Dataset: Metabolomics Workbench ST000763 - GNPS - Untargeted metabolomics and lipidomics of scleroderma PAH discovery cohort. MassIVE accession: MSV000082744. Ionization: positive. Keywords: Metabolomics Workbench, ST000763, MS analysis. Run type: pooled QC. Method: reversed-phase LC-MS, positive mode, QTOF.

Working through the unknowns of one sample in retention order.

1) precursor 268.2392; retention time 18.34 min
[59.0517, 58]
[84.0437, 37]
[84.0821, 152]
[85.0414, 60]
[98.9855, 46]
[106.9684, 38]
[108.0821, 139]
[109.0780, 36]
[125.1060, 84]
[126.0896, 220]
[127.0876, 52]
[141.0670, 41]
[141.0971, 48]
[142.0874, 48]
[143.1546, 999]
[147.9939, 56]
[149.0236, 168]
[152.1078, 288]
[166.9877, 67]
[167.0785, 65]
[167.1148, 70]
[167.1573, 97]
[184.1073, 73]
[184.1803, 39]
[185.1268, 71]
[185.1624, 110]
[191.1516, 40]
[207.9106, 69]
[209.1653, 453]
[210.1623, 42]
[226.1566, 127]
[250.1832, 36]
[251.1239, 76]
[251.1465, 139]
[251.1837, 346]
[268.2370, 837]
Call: Losses from the precursor: C3H9N to 209.1653. Low-mass fragments fit 152.1078 C9H14NO+, 143.1546 C8H19N2+, 127.0876 C6H11N2O+.

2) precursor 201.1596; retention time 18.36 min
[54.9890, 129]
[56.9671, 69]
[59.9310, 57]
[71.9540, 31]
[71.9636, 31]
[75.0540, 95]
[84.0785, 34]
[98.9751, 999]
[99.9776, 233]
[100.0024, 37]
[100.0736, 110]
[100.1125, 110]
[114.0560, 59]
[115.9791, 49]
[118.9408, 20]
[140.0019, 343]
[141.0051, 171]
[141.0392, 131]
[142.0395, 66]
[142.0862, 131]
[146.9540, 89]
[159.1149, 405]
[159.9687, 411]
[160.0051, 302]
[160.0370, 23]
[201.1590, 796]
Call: Best ion formula, uncertain: C10H21N2O2+. This spectrum alone may not be enough to confirm it. Much of the strong signal is not assigned to this ion.

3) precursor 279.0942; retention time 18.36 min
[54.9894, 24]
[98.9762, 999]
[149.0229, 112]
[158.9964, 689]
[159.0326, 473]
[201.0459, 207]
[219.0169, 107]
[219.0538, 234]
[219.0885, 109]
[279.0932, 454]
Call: The ion is C18H16OP+. Much of the strong signal is not assigned to this ion.

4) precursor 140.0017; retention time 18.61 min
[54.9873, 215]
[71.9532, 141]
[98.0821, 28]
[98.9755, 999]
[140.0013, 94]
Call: Reads as inorganic or metal-containing ion.
